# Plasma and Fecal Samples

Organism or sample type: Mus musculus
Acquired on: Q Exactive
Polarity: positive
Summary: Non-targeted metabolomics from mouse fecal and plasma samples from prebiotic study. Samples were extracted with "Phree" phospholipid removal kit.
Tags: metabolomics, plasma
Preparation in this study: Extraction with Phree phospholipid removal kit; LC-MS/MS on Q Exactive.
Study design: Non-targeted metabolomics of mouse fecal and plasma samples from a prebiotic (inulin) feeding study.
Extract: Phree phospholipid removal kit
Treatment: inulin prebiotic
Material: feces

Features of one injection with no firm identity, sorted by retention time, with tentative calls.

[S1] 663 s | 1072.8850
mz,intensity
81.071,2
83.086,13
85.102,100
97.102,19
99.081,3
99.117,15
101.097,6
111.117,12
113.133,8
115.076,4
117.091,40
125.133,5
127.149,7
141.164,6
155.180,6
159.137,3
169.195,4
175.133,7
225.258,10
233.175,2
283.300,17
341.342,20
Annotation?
Small ions: 155.180 C11H23+, 141.164 C10H21+, 127.149 C9H19+, 125.133 C9H17+, 117.091 C6H13O2+, 113.133 C8H17+, 111.117 C8H15+, 101.097 C6H13O+, 99.117 C7H15+, 97.102 C7H13+, 85.102 C6H13+, 83.086 C6H11+.

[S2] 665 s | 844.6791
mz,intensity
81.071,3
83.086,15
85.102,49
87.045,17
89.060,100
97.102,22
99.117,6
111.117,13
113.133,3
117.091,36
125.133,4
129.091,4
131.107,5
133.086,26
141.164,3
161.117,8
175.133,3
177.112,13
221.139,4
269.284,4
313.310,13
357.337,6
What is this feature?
Small ions: 161.117 C8H17O3+, 133.086 C6H13O3+, 117.091 C6H13O2+, 111.117 C8H15+, 99.117 C7H15+, 97.102 C7H13+, 89.060 C4H9O2+, 87.045 C4H7O2+, 85.102 C6H13+, 83.086 C6H11+.

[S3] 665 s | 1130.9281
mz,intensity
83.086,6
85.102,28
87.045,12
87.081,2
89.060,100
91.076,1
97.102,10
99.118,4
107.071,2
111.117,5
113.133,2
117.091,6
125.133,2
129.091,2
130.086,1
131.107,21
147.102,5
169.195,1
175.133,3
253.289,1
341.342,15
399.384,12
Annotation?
Small ions: 147.102 C7H15O3+, 131.107 C7H15O2+, 117.091 C6H13O2+, 97.102 C7H13+, 89.060 C4H9O2+, 87.045 C4H7O2+, 85.102 C6H13+, 83.086 C6H11+.

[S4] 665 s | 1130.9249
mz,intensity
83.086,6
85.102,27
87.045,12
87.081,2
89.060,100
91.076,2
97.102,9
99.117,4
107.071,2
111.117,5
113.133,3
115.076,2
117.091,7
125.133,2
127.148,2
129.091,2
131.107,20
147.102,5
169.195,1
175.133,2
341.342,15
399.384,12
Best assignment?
Small ions: 147.102 C7H15O3+, 131.107 C7H15O2+, 117.091 C6H13O2+, 97.102 C7H13+, 89.060 C4H9O2+, 87.045 C4H7O2+, 85.102 C6H13+, 83.086 C6H11+.

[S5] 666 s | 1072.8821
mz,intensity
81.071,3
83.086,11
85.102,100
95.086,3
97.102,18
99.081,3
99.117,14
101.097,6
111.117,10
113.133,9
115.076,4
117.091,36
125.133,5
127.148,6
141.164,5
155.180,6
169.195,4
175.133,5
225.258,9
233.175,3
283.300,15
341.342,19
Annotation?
Small ions: 155.180 C11H23+, 141.164 C10H21+, 127.148 C9H19+, 117.091 C6H13O2+, 113.133 C8H17+, 111.117 C8H15+, 101.097 C6H13O+, 99.117 C7H15+, 97.102 C7H13+, 85.102 C6H13+, 83.086 C6H11+.

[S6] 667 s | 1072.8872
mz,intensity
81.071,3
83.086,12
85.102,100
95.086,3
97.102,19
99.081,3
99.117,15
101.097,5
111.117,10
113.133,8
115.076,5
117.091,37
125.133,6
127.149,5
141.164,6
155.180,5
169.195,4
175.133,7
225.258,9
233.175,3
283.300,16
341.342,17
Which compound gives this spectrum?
Small ions: 155.180 C11H23+, 141.164 C10H21+, 125.133 C9H17+, 117.091 C6H13O2+, 113.133 C8H17+, 111.117 C8H15+, 101.097 C6H13O+, 99.117 C7H15+, 97.102 C7H13+, 85.102 C6H13+, 83.086 C6H11+.

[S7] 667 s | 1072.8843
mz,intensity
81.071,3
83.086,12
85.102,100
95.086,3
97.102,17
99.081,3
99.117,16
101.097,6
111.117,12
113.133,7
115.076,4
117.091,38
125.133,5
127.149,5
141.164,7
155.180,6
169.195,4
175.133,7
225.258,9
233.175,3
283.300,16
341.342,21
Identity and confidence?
Small ions: 155.180 C11H23+, 141.164 C10H21+, 117.091 C6H13O2+, 113.133 C8H17+, 111.117 C8H15+, 101.097 C6H13O+, 99.117 C7H15+, 97.102 C7H13+, 85.102 C6H13+, 83.086 C6H11+.

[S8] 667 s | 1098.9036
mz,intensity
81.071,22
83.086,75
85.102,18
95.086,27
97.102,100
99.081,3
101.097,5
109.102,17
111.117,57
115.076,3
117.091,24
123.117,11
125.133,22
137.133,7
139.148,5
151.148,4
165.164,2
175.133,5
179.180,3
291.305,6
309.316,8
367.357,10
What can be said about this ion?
Small ions: 137.133 C10H17+, 125.133 C9H17+, 123.117 C9H15+, 117.091 C6H13O2+, 111.117 C8H15+, 109.102 C8H13+, 101.097 C6H13O+, 97.102 C7H13+, 95.086 C7H11+, 85.102 C6H13+, 83.086 C6H11+, 81.071 C6H9+.

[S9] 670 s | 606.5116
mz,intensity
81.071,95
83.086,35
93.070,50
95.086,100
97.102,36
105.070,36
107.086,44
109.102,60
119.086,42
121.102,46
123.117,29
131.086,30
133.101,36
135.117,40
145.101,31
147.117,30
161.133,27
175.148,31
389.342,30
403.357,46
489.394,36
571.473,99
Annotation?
C37H68NO5+; most likely C37H64O5 as [M+NH4]+. No structure assigned.
Assigned peaks: 81.071 C6H9+; 83.086 C6H11+; 93.070 C7H9+; 95.086 C7H11+; 97.102 C7H13+; 105.070 C8H9+; 107.086 C8H11+; 109.102 C8H13+; 119.086 C9H11+; 121.102 C9H13+; 123.117 C9H15+; 131.086 C10H11+; 133.101 C10H13+; 135.117 C10H15+; 145.101 C11H13+; 147.117 C11H15+; 161.133 C12H17+; 175.148 C13H19+; 389.342 C26H45O2+; 403.357 C27H47O2+; 489.394 C31H53O4+ loss of C6H15NO; 571.473 C37H63O4+ loss of H2O + NH3

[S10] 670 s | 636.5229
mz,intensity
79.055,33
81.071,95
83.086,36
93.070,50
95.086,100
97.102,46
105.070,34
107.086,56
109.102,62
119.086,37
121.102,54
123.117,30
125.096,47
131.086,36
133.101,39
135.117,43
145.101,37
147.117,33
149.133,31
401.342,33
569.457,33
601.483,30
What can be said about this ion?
Small ions: 149.133 C11H17+, 147.117 C11H15+, 145.101 C11H13+, 135.117 C10H15+, 133.101 C10H13+, 131.086 C10H11+, 125.096 C8H13O+, 123.117 C9H15+, 121.102 C9H13+, 119.086 C9H11+, 109.102 C8H13+, 107.086 C8H11+, 105.070 C8H9+, 97.102 C7H13+, 95.086 C7H11+, 93.070 C7H9+, 83.086 C6H11+, 81.071 C6H9+, 79.055 C6H7+. Candidate ion formulas, none certain: C38H70NO6+ (score 0.33, explains 100%).

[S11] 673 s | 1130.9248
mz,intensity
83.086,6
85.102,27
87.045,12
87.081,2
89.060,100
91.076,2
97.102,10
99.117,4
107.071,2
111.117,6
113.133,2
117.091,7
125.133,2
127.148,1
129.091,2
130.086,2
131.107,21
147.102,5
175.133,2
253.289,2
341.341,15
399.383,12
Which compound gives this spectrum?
Small ions: 147.102 C7H15O3+, 131.107 C7H15O2+, 117.091 C6H13O2+, 111.117 C8H15+, 97.102 C7H13+, 89.060 C4H9O2+, 87.045 C4H7O2+, 85.102 C6H13+, 83.086 C6H11+.

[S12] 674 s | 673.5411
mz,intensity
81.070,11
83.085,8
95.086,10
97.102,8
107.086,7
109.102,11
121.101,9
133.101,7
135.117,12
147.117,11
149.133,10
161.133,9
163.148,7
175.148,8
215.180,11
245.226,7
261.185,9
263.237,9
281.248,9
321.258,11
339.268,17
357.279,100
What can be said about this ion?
Ion formula probably C42H73O6+. This ion alone may not settle the call.
Assigned peaks: 81.070 C6H9+; 83.085 C6H11+; 95.086 C7H11+; 97.102 C7H13+; 107.086 C8H11+; 109.102 C8H13+; 121.101 C9H13+; 133.101 C10H13+; 135.117 C10H15+; 147.117 C11H15+; 149.133 C11H17+; 161.133 C12H17+; 163.148 C12H19+; 175.148 C13H19+; 215.180 C16H23+; 245.226 C18H29+; 261.185 C17H25O2+; 263.237 C18H31O+; 281.248 C18H33O2+; 321.258 C24H33+; 339.268 C24H35O+; 357.279 C24H37O2+

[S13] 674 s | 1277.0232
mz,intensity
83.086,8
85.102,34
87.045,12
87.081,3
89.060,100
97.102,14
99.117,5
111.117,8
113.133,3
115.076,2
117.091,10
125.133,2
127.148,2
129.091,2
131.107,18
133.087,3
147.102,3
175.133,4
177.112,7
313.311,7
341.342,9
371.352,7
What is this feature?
Small ions: 131.107 C7H15O2+, 117.091 C6H13O2+, 111.117 C8H15+, 97.102 C7H13+, 89.060 C4H9O2+, 87.045 C4H7O2+, 85.102 C6H13+, 83.086 C6H11+.

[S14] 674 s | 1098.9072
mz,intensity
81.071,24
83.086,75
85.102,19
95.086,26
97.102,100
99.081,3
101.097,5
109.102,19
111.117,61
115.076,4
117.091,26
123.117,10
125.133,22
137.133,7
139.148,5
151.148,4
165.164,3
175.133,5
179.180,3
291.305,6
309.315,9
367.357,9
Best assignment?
Small ions: 139.148 C10H19+, 137.133 C10H17+, 125.133 C9H17+, 123.117 C9H15+, 117.091 C6H13O2+, 111.117 C8H15+, 109.102 C8H13+, 97.102 C7H13+, 95.086 C7H11+, 85.102 C6H13+, 83.086 C6H11+, 81.071 C6H9+.

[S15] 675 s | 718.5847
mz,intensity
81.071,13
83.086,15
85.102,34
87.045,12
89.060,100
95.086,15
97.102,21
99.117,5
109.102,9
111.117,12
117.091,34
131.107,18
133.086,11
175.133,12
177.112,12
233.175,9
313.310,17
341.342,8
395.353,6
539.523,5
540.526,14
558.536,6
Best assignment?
Ion formula probably C40H80NO9+. Likely class: Sphingolipids. This scan alone may not settle the call.
Assigned peaks: 81.071 C6H9+; 83.086 C6H11+; 85.102 C6H13+; 87.045 C4H7O2+; 95.086 C7H11+; 97.102 C7H13+; 99.117 C7H15+; 109.102 C8H13+; 111.117 C8H15+; 117.091 C6H13O2+; 131.107 C7H15O2+; 175.133 C9H19O3+; 233.175 C12H25O4+; 313.310 C20H41O2+; 341.342 C22H45O2+; 395.353 C25H47O3+; 540.526 C38H68O+•

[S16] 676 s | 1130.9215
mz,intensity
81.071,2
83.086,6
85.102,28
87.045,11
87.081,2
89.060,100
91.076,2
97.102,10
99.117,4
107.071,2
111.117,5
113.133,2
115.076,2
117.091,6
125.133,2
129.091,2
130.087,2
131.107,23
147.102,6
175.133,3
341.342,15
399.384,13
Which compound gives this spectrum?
Small ions: 147.102 C7H15O3+, 131.107 C7H15O2+, 117.091 C6H13O2+, 111.117 C8H15+, 97.102 C7H13+, 89.060 C4H9O2+, 87.045 C4H7O2+, 85.102 C6H13+, 83.086 C6H11+.

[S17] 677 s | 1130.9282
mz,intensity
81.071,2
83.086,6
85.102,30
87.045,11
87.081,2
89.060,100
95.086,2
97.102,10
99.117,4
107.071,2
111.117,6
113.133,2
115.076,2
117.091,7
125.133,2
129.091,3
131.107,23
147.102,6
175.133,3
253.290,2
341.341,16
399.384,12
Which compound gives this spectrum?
Small ions: 147.102 C7H15O3+, 131.107 C7H15O2+, 117.091 C6H13O2+, 111.117 C8H15+, 97.102 C7H13+, 89.060 C4H9O2+, 87.045 C4H7O2+, 85.102 C6H13+, 83.086 C6H11+.

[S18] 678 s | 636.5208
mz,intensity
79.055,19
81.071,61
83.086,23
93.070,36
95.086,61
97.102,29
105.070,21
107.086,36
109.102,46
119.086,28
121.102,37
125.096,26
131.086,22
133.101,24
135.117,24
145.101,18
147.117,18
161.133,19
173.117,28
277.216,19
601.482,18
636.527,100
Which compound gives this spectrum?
Candidate ion formulas, none certain: C38H70NO6+ (score 0.88, explains 100%). Under C38H70NO6+: main product ions: 601.482 C38H65O5+, 277.216 C18H29O2+, 173.117 C9H17O3+, 161.133 C12H17+, 147.117 C11H15+, 145.101 C11H13+, 135.117 C10H15+, 133.101 C10H13+, 131.086 C10H11+, 125.096 C8H13O+, 121.102 C9H13+, 119.086 C9H11+, 109.102 C8H13+, 107.086 C8H11+, 105.070 C8H9+, 97.102 C7H13+, 95.086 C7H11+, 93.070 C7H9+, 83.086 C6H11+, 81.071 C6H9+, 79.055 C6H7+.

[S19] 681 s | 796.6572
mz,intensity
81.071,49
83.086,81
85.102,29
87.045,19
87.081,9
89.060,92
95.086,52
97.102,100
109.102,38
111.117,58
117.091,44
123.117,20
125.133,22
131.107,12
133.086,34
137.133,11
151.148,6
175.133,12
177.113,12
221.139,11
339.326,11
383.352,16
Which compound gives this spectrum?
Small ions: 151.148 C11H19+, 137.133 C10H17+, 133.086 C6H13O3+, 131.107 C7H15O2+, 125.133 C9H17+, 123.117 C9H15+, 117.091 C6H13O2+, 111.117 C8H15+, 109.102 C8H13+, 97.102 C7H13+, 95.086 C7H11+, 89.060 C4H9O2+, 87.081 C5H11O+, 87.045 C4H7O2+, 85.102 C6H13+, 83.086 C6H11+, 81.071 C6H9+.

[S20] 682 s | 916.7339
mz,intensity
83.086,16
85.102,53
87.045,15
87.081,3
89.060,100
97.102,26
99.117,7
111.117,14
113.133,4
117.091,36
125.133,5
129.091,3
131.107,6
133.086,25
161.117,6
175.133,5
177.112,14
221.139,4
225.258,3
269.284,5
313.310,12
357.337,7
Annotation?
Small ions: 161.117 C8H17O3+, 133.086 C6H13O3+, 131.107 C7H15O2+, 117.091 C6H13O2+, 111.117 C8H15+, 99.117 C7H15+, 97.102 C7H13+, 89.060 C4H9O2+, 87.045 C4H7O2+, 85.102 C6H13+, 83.086 C6H11+.

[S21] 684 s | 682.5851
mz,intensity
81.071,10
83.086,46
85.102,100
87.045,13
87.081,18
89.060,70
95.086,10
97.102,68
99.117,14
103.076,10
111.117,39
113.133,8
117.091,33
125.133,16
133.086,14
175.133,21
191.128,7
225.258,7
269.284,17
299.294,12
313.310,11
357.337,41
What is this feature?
Ion formula probably C37H80NO9+.
Assigned peaks: 81.071 C6H9+; 83.086 C6H11+; 85.102 C6H13+; 87.045 C4H7O2+; 87.081 C5H11O+; 95.086 C7H11+; 97.102 C7H13+; 99.117 C7H15+; 103.076 C5H11O2+; 111.117 C8H15+; 113.133 C8H17+; 117.091 C6H13O2+; 125.133 C9H17+; 175.133 C9H19O3+; 191.128 C9H19O4+; 225.258 C16H33+; 269.284 C18H37O+; 299.294 C19H39O2+; 313.310 C20H41O2+; 357.337 C22H45O3+

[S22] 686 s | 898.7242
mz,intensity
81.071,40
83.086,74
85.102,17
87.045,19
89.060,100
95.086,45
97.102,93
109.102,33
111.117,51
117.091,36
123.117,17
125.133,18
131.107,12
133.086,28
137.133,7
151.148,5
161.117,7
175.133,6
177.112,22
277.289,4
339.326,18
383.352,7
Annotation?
Small ions: 137.133 C10H17+, 133.086 C6H13O3+, 131.107 C7H15O2+, 125.133 C9H17+, 123.117 C9H15+, 117.091 C6H13O2+, 111.117 C8H15+, 109.102 C8H13+, 97.102 C7H13+, 95.086 C7H11+, 89.060 C4H9O2+, 87.045 C4H7O2+, 85.102 C6H13+, 83.086 C6H11+, 81.071 C6H9+. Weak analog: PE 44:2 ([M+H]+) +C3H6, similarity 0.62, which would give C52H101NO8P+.
